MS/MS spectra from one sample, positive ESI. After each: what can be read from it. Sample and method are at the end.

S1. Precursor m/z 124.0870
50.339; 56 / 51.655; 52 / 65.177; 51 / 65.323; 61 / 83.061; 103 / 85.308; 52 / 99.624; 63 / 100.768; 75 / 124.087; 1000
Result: Tentative composition C6H10N3+. This scan alone may not settle the call. Eluted at 0.1 min.

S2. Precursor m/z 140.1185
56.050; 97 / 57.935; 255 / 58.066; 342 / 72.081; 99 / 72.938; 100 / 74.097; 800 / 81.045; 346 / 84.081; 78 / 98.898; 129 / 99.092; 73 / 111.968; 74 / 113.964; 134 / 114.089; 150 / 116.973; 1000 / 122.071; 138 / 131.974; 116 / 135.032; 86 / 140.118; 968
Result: Precursor loses C3H9N to 81.045. Fragments with one fitting formula: 99.092 C5H11N2+, 84.081 C5H10N+, 81.045 C4H5N2+, 72.081 C4H10N+. Eluted at 0.3 min.

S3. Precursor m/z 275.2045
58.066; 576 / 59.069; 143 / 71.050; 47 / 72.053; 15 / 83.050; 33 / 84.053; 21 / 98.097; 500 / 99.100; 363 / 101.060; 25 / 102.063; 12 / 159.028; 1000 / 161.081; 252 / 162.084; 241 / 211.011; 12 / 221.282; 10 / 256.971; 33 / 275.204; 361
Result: Tentative composition C14H28NO4+. The selected precursor is its M+1 isotope peak. Eluted at 0.3 min.

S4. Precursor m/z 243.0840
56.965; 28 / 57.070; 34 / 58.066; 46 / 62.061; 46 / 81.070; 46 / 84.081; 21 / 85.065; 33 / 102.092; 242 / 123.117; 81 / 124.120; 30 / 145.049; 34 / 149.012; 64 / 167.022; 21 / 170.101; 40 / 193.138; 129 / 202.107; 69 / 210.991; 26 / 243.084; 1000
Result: Fragments with one fitting formula: 85.065 C5H9O+, 84.081 C5H10N+, 81.070 C6H9+, 62.061 C2H8NO+, 57.070 C4H9+. Eluted at 0.5 min.

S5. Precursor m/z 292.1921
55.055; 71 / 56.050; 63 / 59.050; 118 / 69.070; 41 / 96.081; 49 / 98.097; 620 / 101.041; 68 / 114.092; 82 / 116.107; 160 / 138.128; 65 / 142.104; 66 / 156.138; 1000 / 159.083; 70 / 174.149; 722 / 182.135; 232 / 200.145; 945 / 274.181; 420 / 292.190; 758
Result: Precursor loses H2O to 274.181. Fragments with one fitting formula: 174.149 C9H20NO2+, 156.138 C9H18NO+, 138.128 C9H16N+, 116.107 C6H14NO+, 114.092 C6H12NO+, 98.097 C6H12N+. Eluted at 0.3 min.

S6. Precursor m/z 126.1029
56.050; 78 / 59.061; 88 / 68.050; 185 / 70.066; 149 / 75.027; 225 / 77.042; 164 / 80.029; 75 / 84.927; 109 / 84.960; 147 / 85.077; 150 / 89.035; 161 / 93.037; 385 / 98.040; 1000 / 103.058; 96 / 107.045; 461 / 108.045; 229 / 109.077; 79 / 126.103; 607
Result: Tentative composition C6H12N3+. This scan alone may not settle the call. Much of the strong signal is not assigned to this ion. Eluted at 0.3 min.

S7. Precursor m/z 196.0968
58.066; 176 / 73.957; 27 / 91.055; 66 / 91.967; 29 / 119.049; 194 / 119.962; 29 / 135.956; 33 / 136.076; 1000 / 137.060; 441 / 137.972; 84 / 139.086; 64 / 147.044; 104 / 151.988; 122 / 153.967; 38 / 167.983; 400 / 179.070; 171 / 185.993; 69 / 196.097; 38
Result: Tentatively Tyrosine methyl ester, COC(=O)C(N)Cc1ccc(O)cc1 (C10H13NO3, [M+H]+). (p = 0.55). Eluted at 0.3 min.
Ranked candidates for C10H13NO3 [M+H]+: 0.55 Tyrosine methyl ester, COC(=O)C(N)Cc1ccc(O)cc1; 0.03 methyl 2-amino-3-(2-hydroxyphenyl)propanoate, COC(=O)C(N)Cc1ccccc1O; 0.42 something else
Peak formulas, by exact mass: 58.066 C3H8N+ loss of C7H6O3; 91.055 C7H7+ loss of C3H7NO3; 119.049 C8H7O+ loss of C2H7NO2; 136.076 C8H10NO+ loss of C2H4O2; 137.060 C8H9O2+ loss of C2H5NO; 147.044 C9H7O2+ loss of CH7NO; 179.070 C10H11O3+ loss of NH3; 196.097 C10H14NO3+ (precursor)

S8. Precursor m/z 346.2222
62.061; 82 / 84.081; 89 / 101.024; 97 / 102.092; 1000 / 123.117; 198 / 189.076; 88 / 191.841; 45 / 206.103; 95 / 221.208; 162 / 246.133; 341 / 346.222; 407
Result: Tentative composition C17H32NO6+. (p = 0.77). Eluted at 0.4 min.
Peak formulas, by exact mass: 62.061 C2H8NO+; 84.081 C5H10N+; 101.024 C4H5O3+; 102.092 C5H12NO+; 123.117 C9H15+; 189.076 C8H13O5+ loss of C9H19NO; 206.103 C8H16NO5+ loss of C9H16O; 346.222 C17H32NO6+ (precursor)

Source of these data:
Organism or sample type: Escherichia coli
Mass spectrometer: Q Exactive HF
Genotype: wild type
Material: cell extract
Treatment: incubated with E. coli CutA
Extract: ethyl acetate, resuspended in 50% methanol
Strain: BW25113
Project: V28 4 Cell Extracts of Synechococcus delta cutA and E. coli BW25113 WT after incubation with E. coli CutA
MassIVE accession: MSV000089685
